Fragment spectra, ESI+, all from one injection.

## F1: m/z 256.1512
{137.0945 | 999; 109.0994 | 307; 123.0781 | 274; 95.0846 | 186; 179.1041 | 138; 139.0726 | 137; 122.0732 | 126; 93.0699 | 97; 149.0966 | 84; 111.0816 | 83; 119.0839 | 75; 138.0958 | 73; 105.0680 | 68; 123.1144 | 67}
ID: Candidate ion formulas, none certain: C11H23NNaO4+ (96% of fragment height). RT = 9.7 min

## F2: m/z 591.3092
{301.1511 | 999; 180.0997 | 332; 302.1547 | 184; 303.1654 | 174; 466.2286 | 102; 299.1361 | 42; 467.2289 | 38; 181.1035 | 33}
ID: Tentative composition C33H41N4O6+. What was isolated is the M+2 isotope of that ion. RT = 7.1 min

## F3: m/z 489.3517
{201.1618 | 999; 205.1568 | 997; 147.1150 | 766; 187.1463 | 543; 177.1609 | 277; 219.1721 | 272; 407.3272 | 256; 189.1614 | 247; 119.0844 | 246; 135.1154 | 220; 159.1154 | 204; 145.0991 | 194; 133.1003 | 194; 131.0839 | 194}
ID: Unassigned. RT = 6.3 min

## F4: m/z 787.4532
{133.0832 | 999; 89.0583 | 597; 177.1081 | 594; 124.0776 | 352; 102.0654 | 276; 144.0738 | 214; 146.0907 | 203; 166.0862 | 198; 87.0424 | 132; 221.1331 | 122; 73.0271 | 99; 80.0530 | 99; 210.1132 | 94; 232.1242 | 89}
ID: Low-mass fragments fit 89.0583 C4H9O2+, 73.0271 C3H5O2+. Possible markers: 89.0583 (polyethylene glycol unit). RT = 5.7 min

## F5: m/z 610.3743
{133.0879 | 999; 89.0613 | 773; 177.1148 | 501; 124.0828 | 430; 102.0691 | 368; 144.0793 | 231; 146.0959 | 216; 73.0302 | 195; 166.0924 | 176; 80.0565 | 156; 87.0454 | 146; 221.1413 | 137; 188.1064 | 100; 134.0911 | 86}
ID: Low-mass fragments fit 89.0613 C4H9O2+, 87.0454 C4H7O2+. Possible markers: 89.0613 (polyethylene glycol unit). RT = 5.7 min

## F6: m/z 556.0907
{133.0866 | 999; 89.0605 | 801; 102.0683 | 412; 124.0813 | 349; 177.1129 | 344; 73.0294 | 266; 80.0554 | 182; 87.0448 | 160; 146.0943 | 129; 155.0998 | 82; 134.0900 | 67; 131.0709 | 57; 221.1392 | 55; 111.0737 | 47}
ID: Low-mass fragments fit 89.0605 C4H9O2+, 87.0448 C4H7O2+, 73.0294 C3H5O2+. Possible markers: 89.0605 (polyethylene glycol unit). RT = 5.1 min

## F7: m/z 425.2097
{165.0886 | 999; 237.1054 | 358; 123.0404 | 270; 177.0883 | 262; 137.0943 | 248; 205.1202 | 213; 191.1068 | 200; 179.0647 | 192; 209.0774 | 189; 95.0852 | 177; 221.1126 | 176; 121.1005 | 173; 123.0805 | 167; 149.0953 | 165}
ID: No confident match or formula. RT = 8.6 min

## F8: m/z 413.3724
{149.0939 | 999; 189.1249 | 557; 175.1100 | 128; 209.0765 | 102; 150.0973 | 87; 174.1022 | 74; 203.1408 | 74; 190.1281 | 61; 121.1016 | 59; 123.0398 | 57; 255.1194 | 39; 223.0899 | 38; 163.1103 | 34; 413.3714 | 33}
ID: Low-mass fragments fit 121.1016 C9H13+. Candidate ion formulas, none certain: C24H49N2O3+ (60% of fragment height). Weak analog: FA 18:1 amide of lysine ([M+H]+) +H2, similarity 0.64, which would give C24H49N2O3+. RT = 8.4 min

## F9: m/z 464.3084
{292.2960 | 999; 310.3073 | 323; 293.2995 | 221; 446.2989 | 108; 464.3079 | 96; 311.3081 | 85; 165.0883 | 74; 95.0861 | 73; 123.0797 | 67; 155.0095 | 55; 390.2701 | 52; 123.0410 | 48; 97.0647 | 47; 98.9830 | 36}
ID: Losses from the precursor: H2O to 446.2989. Tentative composition C23H47NO6P+. This scan alone may not settle the call. RT = 7.3 min

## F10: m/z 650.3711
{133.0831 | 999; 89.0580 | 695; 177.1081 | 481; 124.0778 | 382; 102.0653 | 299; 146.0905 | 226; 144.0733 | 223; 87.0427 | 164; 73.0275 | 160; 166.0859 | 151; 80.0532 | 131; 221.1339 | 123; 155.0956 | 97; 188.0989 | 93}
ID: Low-mass fragments fit 87.0427 C4H7O2+, 73.0275 C3H5O2+. RT = 5.7 min

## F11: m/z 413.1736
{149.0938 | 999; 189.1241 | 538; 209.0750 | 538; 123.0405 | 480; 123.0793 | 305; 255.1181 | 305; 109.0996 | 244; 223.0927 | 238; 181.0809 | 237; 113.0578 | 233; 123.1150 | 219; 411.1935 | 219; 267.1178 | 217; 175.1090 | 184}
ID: Losses from the precursor: C6H10O4 to 267.1178. RT = 8.3 min

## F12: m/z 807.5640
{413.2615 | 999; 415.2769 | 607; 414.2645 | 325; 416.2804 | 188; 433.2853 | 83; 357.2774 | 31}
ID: The ion is C48H80NaO8+. Much of the strong signal is not assigned to this ion. RT = 6.5 min

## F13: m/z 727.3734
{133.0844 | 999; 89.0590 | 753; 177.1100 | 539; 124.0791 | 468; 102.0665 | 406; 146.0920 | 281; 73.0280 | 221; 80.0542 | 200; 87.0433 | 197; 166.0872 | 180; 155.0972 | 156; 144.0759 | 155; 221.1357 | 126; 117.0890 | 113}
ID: Low-mass fragments fit 89.0590 C4H9O2+, 87.0433 C4H7O2+, 73.0280 C3H5O2+. Possible markers: 89.0590 (polyethylene glycol unit). RT = 6.1 min

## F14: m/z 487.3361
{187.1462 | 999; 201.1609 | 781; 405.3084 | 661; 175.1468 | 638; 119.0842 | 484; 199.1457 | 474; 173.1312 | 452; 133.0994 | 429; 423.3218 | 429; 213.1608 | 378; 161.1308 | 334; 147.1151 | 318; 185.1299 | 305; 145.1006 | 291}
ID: Losses from the precursor: CH2O2 + H2O to 423.3218. RT = 6.8 min

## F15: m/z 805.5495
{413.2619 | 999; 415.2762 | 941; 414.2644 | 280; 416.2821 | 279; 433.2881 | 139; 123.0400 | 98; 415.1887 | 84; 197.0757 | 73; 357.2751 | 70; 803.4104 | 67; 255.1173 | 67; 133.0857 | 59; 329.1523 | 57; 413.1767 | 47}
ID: Tentative composition C48H78NaO8+. Another ion of the same compound would help confirm this. Much of the strong signal is not assigned to this ion. RT = 6.5 min

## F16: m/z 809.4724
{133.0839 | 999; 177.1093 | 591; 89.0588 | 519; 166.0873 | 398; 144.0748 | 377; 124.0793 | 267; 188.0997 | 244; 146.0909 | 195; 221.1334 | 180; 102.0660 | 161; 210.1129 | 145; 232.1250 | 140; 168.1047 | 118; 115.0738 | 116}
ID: Low-mass fragments fit 146.0909 C5H12N3O2+, 89.0588 C4H9O2+. Possible markers: 89.0588 (polyethylene glycol unit). RT = 5.8 min

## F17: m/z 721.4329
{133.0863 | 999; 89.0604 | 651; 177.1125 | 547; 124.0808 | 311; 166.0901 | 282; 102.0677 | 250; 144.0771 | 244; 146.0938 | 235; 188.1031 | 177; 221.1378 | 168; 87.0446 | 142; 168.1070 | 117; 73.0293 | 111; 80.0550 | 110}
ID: Low-mass fragments fit 89.0604 C4H9O2+, 87.0446 C4H7O2+, 73.0293 C3H5O2+. Possible markers: 89.0604 (polyethylene glycol unit). RT = 5.7 min

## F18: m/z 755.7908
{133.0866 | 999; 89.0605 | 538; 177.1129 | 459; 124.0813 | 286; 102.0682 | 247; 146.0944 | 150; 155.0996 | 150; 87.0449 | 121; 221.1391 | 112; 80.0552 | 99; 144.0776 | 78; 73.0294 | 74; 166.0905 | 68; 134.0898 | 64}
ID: Low-mass fragments fit 89.0605 C4H9O2+, 87.0449 C4H7O2+, 73.0294 C3H5O2+. Possible markers: 89.0605 (polyethylene glycol unit). RT = 5.2 min

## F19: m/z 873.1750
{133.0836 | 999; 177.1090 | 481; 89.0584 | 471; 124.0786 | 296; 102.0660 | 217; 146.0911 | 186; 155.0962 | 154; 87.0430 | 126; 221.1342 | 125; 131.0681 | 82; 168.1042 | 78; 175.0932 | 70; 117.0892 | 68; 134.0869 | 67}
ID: Low-mass fragments fit 146.0911 C5H12N3O2+, 89.0584 C4H9O2+, 87.0430 C4H7O2+. Possible markers: 89.0584 (polyethylene glycol unit). RT = 5.3 min

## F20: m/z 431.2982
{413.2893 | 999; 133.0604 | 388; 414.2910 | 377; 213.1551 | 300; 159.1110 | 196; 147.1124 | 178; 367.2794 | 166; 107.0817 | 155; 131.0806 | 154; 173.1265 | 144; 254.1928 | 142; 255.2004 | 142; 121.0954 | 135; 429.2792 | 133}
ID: Losses from the precursor: H2O to 413.2893, CH2O2 + H2O to 367.2794. Low-mass fragments fit 131.0806 C5H11N2O2+. RT = 6.0 min

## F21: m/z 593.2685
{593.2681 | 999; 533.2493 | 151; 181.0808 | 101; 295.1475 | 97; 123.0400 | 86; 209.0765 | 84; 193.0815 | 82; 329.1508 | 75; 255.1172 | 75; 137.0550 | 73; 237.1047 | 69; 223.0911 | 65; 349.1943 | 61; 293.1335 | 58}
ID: Losses from the precursor: C2H4O2 to 533.2493. RT = 8.7 min

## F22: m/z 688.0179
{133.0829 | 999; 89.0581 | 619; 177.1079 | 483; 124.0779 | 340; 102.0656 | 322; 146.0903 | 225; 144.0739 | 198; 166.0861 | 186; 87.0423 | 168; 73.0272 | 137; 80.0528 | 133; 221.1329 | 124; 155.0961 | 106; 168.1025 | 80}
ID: Low-mass fragments fit 89.0581 C4H9O2+, 73.0272 C3H5O2+. Possible markers: 89.0581 (polyethylene glycol unit). RT = 5.7 min

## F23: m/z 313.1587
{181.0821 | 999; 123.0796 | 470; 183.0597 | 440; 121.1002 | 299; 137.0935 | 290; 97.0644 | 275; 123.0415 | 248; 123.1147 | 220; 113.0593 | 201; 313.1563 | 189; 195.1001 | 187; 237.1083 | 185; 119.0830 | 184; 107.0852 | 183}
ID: Tentative composition C14H26NaO6+. The call may need more than this one scan. RT = 10.2 min

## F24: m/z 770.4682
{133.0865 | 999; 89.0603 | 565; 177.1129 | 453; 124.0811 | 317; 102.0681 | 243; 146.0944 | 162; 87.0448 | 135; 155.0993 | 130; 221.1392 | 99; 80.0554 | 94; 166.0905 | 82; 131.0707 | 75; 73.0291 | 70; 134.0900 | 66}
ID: Low-mass fragments fit 89.0603 C4H9O2+, 87.0448 C4H7O2+, 73.0291 C3H5O2+. Possible markers: 89.0603 (polyethylene glycol unit). RT = 5.2 min

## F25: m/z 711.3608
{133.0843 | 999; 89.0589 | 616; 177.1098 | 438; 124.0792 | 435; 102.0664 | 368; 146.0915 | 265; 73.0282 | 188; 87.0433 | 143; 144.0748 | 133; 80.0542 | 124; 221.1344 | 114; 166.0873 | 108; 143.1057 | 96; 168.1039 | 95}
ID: Low-mass fragments fit 89.0589 C4H9O2+, 87.0433 C4H7O2+, 73.0282 C3H5O2+. Possible markers: 89.0589 (polyethylene glycol unit). RT = 6.1 min

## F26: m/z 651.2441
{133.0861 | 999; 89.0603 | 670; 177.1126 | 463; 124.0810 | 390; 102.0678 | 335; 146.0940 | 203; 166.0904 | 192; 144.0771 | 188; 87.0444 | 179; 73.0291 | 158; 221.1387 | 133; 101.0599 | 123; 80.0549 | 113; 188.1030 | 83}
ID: Low-mass fragments fit 89.0603 C4H9O2+, 87.0444 C4H7O2+, 73.0291 C3H5O2+. Possible markers: 89.0603 (polyethylene glycol unit). RT = 5.7 min

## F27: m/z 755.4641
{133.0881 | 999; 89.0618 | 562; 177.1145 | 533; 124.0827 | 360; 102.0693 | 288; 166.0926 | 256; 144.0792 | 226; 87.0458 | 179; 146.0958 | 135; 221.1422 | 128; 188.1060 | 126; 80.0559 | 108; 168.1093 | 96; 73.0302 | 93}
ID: Low-mass fragments fit 87.0458 C4H7O2+, 73.0302 C3H5O2+. RT = 5.7 min

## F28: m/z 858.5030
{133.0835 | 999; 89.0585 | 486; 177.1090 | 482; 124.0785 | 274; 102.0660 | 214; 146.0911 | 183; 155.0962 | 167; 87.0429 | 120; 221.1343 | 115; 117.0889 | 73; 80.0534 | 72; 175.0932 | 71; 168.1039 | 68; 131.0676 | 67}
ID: Low-mass fragments fit 146.0911 C5H12N3O2+, 89.0585 C4H9O2+, 87.0429 C4H7O2+. Possible markers: 89.0585 (polyethylene glycol unit). RT = 5.2 min

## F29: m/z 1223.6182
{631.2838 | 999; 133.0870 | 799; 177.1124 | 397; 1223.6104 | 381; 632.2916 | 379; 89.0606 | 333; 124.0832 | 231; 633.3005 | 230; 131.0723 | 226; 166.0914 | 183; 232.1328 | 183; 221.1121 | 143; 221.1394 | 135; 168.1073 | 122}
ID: Low-mass fragments fit 89.0606 C4H9O2+. Possible markers: 89.0606 (polyethylene glycol unit). RT = 5.8 min

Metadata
Organism: Homo sapiens
Mass spectrometer: maXis
Preparation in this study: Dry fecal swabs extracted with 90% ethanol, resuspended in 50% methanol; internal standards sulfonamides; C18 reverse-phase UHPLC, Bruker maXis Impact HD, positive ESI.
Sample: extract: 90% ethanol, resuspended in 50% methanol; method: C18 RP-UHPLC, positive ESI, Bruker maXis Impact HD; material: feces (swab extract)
Study: feeding study
